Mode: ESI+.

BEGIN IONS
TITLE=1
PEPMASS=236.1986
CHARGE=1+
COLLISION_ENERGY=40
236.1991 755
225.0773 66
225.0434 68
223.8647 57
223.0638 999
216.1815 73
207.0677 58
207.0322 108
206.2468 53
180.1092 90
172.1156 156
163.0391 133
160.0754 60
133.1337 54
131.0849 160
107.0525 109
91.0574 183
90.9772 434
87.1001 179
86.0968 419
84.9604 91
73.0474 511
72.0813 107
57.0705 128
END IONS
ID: Ion formula C13H27NNaO+; adduct and structure open. This ion alone may not settle the call. Some main peaks are unassigned, so the spectrum may be mixed. Elutes at 485 s.

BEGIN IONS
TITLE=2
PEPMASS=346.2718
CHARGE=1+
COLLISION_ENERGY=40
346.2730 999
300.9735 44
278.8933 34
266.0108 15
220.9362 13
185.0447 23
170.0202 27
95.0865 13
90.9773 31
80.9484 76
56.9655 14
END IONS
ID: Ion formula C20H37NNaO2+; adduct and structure open. This ion alone may not settle the call. Elutes at 485 s.

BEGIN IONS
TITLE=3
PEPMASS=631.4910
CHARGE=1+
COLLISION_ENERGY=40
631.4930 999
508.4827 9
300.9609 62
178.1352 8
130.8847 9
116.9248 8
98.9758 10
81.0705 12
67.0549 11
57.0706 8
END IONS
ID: Small ions: 81.0705 C6H9+, 67.0549 C5H7+, 57.0706 C4H9+. No confident formula. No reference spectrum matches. Elutes at 485 s.

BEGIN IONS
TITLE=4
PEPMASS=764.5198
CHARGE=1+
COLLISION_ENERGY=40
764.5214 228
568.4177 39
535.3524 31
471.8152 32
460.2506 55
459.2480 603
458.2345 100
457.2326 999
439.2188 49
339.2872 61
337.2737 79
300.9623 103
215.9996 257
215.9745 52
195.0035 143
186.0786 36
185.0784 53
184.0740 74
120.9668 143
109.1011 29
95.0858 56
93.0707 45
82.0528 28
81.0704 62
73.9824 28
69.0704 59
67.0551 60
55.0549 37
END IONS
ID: Small ions: 95.0858 C7H11+, 81.0704 C6H9+, 69.0704 C5H9+, 67.0551 C5H7+. No confident formula. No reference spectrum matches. Elutes at 486 s.

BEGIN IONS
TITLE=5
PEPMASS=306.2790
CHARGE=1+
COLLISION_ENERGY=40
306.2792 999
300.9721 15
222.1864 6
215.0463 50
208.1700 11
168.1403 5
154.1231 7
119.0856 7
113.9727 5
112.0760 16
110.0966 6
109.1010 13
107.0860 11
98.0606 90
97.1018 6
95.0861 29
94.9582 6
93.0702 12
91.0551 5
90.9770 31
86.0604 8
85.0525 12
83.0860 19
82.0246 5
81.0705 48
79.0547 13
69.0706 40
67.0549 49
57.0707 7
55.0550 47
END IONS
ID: Ion C20H36NO+, likely [M+H]+ of C20H35NO; structure open. Confidence 0.72. Elutes at 486 s.
Peaks:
- 306.2792: C20H36NO+ (precursor)
- 222.1864: C14H24NO+ (C6H12 lost)
- 208.1700: C13H22NO+ (C7H14 lost)
- 154.1231: C9H16NO+
- 119.0856: C9H11+
- 112.0760: C6H10NO+
- 110.0966: C7H12N+
- 109.1010: C8H13+
- 107.0860: C8H11+
- 98.0606: C5H8NO+
- 97.1018: C7H13+
- 95.0861: C7H11+
- 93.0702: C7H9+
- 91.0551: C7H7+
- 86.0604: C4H8NO+
- 83.0860: C6H11+
- 81.0705: C6H9+
- 79.0547: C6H7+
- 69.0706: C5H9+
- 67.0549: C5H7+
- 57.0707: C4H9+
- 55.0550: C4H7+
Chance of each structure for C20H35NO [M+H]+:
- 0.30 2-[(8Z,11Z)-heptadeca-8,11-dienyl]-4,5-dihydro-1,3-oxazole, CCCCCC=CCC=CCCCCCCCC1=NCCO1
- 0.70 none of these

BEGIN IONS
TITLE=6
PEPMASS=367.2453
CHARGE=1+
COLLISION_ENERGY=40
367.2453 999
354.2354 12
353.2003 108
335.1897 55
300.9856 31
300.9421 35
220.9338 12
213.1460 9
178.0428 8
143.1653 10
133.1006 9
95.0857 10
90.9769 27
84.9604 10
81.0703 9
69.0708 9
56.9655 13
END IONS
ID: Small ions: 95.0857 C7H11+, 81.0703 C6H9+, 69.0708 C5H9+. No confident formula. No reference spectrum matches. Elutes at 486 s.

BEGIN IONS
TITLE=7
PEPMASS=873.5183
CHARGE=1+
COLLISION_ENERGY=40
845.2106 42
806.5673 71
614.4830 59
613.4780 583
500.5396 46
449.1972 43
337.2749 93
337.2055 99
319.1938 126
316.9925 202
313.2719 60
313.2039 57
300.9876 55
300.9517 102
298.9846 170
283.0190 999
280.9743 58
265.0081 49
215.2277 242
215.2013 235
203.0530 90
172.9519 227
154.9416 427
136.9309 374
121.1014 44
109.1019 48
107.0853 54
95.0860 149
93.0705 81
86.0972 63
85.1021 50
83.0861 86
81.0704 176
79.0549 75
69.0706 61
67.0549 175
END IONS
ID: Small ions: 107.0853 C8H11+, 95.0860 C7H11+, 93.0705 C7H9+, 86.0972 C5H12N+, 83.0861 C6H11+, 81.0704 C6H9+, 79.0549 C6H7+, 69.0706 C5H9+, 67.0549 C5H7+. No confident formula. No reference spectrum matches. Elutes at 486 s.

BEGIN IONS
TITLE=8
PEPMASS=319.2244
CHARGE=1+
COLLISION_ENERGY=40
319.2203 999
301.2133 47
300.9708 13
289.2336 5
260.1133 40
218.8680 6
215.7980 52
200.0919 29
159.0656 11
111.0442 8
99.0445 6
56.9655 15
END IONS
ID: Small ions: 111.0442 C6H7O2+, 99.0445 C5H7O2+. No confident formula. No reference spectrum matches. Elutes at 487 s.

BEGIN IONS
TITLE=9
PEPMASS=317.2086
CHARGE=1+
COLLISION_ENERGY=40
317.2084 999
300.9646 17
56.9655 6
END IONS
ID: Ion formula C18H30NaO3+; adduct and structure open. This ion alone may not settle the call. Elutes at 487 s.

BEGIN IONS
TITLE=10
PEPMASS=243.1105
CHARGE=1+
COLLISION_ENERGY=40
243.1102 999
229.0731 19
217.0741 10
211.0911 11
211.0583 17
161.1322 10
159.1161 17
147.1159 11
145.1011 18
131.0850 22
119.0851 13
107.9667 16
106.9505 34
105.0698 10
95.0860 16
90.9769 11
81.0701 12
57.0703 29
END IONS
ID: Ion formula C12H16N2NaO2+; adduct and structure open. This ion alone may not settle the call. Elutes at 487 s.

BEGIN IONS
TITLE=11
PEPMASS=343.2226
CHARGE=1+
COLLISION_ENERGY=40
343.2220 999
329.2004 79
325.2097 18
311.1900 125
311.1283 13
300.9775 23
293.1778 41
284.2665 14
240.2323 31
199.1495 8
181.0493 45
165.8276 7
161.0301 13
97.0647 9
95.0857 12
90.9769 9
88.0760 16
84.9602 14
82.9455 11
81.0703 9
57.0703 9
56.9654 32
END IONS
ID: Tentative composition C17H31N2O5+. This spectrum alone may not be enough to confirm it. Elutes at 487 s.

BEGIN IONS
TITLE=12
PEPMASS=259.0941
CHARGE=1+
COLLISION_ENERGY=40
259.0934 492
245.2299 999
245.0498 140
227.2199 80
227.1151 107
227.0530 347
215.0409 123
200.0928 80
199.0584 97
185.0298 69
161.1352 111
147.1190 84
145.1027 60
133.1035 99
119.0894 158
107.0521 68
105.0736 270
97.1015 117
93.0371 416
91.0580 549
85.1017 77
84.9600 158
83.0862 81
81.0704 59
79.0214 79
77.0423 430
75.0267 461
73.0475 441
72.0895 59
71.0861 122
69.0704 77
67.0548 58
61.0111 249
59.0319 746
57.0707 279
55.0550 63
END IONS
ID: Tentative composition C13H16NaO4+. This spectrum alone may not be enough to confirm it. Some main peaks are unassigned, so the spectrum may be mixed. The spectrum may be mixed. Elutes at 487 s.

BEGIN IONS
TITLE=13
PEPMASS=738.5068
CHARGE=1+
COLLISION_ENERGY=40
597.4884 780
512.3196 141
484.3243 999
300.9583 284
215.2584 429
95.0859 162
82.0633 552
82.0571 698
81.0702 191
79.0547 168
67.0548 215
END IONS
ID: Ion formula C41H73NO8P+; adduct and structure open. The spectrum may be mixed. Elutes at 487 s.

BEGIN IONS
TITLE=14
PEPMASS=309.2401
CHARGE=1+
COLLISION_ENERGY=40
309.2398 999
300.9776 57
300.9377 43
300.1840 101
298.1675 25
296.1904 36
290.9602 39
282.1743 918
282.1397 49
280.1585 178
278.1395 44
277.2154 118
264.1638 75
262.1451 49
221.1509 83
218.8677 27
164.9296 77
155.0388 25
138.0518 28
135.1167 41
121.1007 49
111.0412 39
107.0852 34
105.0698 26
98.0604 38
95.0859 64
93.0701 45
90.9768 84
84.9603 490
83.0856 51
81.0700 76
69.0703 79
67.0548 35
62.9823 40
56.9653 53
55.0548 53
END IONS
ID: Tentative composition C17H34NaO3+. The spectrum may be mixed. Elutes at 487 s.

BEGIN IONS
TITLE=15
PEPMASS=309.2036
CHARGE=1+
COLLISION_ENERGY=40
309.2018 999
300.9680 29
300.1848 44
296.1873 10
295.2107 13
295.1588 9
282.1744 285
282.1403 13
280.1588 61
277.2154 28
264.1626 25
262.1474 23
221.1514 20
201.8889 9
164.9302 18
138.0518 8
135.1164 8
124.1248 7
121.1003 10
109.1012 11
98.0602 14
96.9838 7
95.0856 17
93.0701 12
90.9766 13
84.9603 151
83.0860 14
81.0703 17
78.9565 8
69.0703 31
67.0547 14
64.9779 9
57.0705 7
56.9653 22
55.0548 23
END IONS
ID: Small ions: 95.0856 C7H11+, 81.0703 C6H9+, 69.0703 C5H9+, 67.0547 C5H7+, 55.0548 C4H7+. No confident formula. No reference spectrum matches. Elutes at 488 s.

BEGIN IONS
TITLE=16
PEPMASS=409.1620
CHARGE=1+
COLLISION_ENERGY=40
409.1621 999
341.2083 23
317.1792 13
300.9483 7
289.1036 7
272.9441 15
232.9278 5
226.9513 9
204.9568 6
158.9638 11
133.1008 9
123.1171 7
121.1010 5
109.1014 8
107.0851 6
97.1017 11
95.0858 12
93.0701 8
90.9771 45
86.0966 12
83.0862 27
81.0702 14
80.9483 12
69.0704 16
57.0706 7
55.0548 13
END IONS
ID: Small ions: 133.1008 C10H13+, 123.1171 C9H15+, 121.1010 C9H13+, 109.1014 C8H13+, 107.0851 C8H11+, 97.1017 C7H13+, 95.0858 C7H11+, 93.0701 C7H9+, 86.0966 C5H12N+, 83.0862 C6H11+, 81.0702 C6H9+, 69.0704 C5H9+, 57.0706 C4H9+, 55.0548 C4H7+. No confident formula. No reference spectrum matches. Elutes at 488 s.

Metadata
Organism: Triticum aestivum
Acquired on: Thermo Q Exactive HF-X Orbitrap
Extract: 80% methanol
Material: grain
Method: positive polarity, C18
Strain: Zhengmai 7698
Sample: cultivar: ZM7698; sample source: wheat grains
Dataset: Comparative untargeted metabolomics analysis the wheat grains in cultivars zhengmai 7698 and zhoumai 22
